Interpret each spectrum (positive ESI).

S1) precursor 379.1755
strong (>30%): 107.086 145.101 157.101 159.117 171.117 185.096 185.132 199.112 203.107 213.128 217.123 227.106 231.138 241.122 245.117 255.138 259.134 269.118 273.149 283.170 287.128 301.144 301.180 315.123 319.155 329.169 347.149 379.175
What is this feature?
Likely formula C20H26O7 ([M+H]+, ion C20H27O7+). Confidence 0.74. RT 8.8 min.
Peak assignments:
  379.175 = C20H27O7+ (precursor)
  347.149 = C19H23O6+ loss of CH4O
  319.155 = C18H23O5+ loss of C2H4O2
  315.123 = C18H19O5+ loss of C2H8O2
  301.180 = C19H25O3+ loss of CH2O4
  301.144 = C18H21O4+ loss of C2H6O3
  287.128 = C17H19O4+ loss of C3H8O3
  283.170 = C19H23O2+ loss of CH4O5
  273.149 = C17H21O3+
  269.118 = C17H17O3+
  259.134 = C16H19O3+
  255.138 = C17H19O2+
  241.122 = C16H17O2+
  231.138 = C15H19O2+
  217.123 = C14H17O2+
  213.128 = C15H17O+
  203.107 = C13H15O2+
  199.112 = C14H15O+
  185.132 = C14H17+
  185.096 = C13H13O+
  171.117 = C13H15+
  159.117 = C12H15+
  157.101 = C12H13+
  145.101 = C11H13+
  107.086 = C8H11+

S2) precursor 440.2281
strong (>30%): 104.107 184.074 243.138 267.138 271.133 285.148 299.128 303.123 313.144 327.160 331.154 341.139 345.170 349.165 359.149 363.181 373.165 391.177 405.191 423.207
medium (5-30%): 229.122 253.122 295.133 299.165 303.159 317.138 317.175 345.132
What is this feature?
Losses from the precursor: C3H9NO2 to 349.165. Ranked ion formulas (unconfirmed): C22H34NO8+, score 0.57. Assuming C22H34NO8+: main product ions: 391.177 C21H27O7+, 373.165 C21H25O6+, 363.181 C20H27O6+, 359.149 C20H23O6+, 349.165 C19H25O6+, 345.170 C20H25O5+, 341.139 C20H21O5+, 331.154 C19H23O5+, 327.160 C20H23O4+, 317.175 C19H25O4+, 313.144 C19H21O4+, 299.165 C19H23O3+, 295.133 C19H19O3+, 243.138 C16H19O2+, 229.122 C15H17O2+. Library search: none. RT 8.8 min.

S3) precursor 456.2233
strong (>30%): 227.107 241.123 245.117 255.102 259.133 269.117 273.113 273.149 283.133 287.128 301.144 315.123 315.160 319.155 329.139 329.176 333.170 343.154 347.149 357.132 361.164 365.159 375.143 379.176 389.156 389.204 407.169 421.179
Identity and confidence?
Likely formula C22H30O9 ([M+NH4]+, ion C22H34NO9+). RT 8.8 min.

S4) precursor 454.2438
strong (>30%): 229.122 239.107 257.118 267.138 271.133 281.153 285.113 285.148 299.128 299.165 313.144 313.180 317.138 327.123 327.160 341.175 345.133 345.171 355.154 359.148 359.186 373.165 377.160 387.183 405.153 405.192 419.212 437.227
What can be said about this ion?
Likely formula C23H32O8 ([M+NH4]+, ion C23H36NO8+). RT 8.8 min.

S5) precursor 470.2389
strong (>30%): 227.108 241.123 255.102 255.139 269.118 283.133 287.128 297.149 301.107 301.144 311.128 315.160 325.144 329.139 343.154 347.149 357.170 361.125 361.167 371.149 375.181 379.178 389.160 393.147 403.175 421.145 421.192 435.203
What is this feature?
The ion is C23H36NO9+. RT 8.8 min.

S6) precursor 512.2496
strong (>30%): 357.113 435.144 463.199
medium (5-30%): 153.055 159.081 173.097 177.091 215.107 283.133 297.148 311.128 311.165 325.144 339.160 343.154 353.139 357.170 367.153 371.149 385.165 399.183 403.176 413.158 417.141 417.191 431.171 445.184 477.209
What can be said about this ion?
Tentative composition C25H38NO10+. This scan alone may not settle the call. RT 8.9 min.

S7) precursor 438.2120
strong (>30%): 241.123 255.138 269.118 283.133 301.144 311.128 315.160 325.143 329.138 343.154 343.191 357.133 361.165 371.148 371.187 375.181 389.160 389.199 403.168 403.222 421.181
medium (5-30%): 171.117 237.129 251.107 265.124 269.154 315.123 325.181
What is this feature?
Likely formula C22H28O8 ([M+NH4]+, ion C22H32NO8+). RT 8.9 min.

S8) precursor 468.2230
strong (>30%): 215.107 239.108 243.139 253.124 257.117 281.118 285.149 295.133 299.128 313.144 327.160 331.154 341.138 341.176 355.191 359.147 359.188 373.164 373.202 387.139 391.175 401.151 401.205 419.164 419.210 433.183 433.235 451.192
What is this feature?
The ion is C23H34NO9+. RT 8.9 min.

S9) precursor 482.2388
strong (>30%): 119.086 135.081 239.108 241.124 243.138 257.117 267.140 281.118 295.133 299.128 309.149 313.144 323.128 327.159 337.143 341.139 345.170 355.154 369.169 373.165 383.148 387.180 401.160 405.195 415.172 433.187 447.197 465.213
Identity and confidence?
Likely formula C24H32O9 ([M+NH4]+, ion C24H36NO9+). RT 8.9 min.

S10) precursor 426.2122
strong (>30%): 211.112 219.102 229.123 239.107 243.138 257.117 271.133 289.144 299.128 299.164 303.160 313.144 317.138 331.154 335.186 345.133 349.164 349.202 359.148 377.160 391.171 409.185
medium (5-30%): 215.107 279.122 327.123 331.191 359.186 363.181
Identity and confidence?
Likely formula C21H28O8 ([M+NH4]+, ion C21H32NO8+). RT 8.9 min.

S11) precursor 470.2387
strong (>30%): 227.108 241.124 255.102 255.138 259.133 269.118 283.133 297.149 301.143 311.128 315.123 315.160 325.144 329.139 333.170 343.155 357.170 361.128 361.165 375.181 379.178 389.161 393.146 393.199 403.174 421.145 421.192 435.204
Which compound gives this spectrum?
Likely formula C23H32O9 ([M+NH4]+, ion C23H36NO9+). Confidence 0.96. RT 8.9 min.
Peak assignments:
  435.204 = C23H31O8+ loss of H2O + NH3
  389.161 = C21H25O7+ loss of C2H11NO2
  379.178 = C20H27O7+ loss of C3H9NO2
  375.181 = C21H27O6+ loss of C2H9NO3
  361.165 = C20H25O6+
  357.170 = C21H25O5+
  343.155 = C20H23O5+
  333.170 = C19H25O5+
  325.144 = C20H21O4+
  259.133 = C16H19O3+
  255.138 = C17H19O2+
  255.102 = C16H15O3+
  241.124 = C16H17O2+
  227.108 = C15H15O2+

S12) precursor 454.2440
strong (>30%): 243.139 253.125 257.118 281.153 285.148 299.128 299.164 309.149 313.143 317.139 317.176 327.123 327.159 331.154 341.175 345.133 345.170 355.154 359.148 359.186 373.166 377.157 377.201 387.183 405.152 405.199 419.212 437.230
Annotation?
Likely formula C23H32O8 ([M+NH4]+, ion C23H36NO8+). RT 8.9 min.

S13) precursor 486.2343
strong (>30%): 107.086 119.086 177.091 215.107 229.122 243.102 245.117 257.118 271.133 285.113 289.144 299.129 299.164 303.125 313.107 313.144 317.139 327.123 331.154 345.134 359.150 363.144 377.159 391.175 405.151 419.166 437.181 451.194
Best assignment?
Likely formula C23H32O10 ([M+NH4]+, ion C23H36NO10+). RT 9.0 min.

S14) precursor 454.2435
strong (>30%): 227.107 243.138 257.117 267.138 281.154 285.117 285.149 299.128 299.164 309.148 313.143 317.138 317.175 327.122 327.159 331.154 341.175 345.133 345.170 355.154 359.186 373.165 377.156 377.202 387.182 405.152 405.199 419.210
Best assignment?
Likely formula C23H32O8 ([M+NH4]+, ion C23H36NO8+). RT 9.0 min.

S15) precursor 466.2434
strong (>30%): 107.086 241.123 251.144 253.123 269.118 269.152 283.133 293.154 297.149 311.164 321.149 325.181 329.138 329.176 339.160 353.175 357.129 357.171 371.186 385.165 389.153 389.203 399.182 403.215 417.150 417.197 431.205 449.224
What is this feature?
Likely formula C24H32O8 ([M+NH4]+, ion C24H36NO8+). RT 9.1 min.

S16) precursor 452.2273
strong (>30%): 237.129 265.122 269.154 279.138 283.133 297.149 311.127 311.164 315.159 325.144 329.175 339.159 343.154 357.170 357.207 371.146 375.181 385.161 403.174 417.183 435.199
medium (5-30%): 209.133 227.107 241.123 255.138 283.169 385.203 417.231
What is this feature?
Likely formula C23H30O8 ([M+NH4]+, ion C23H34NO8+). RT 9.1 min.

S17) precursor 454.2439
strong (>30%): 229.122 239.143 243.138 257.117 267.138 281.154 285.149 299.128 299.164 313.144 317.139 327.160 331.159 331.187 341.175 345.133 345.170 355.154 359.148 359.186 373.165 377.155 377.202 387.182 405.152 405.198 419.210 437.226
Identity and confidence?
Likely formula C23H32O8 ([M+NH4]+, ion C23H36NO8+). RT 9.1 min.

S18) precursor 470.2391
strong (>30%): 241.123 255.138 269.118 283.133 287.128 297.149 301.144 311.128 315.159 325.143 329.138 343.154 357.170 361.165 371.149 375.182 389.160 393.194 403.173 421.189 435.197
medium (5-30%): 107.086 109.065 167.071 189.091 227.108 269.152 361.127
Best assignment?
Likely formula C23H32O9 ([M+NH4]+, ion C23H36NO9+). RT 9.2 min.

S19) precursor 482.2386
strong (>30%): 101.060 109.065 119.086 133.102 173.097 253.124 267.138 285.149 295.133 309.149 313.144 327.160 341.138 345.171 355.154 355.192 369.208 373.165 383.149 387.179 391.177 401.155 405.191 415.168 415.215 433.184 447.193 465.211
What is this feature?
Likely formula C24H32O9 ([M+NH4]+, ion C24H36NO9+). RT 9.2 min.

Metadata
Source given for the study: environmental samples
Mass spectrometer: Q Exactive
Preparation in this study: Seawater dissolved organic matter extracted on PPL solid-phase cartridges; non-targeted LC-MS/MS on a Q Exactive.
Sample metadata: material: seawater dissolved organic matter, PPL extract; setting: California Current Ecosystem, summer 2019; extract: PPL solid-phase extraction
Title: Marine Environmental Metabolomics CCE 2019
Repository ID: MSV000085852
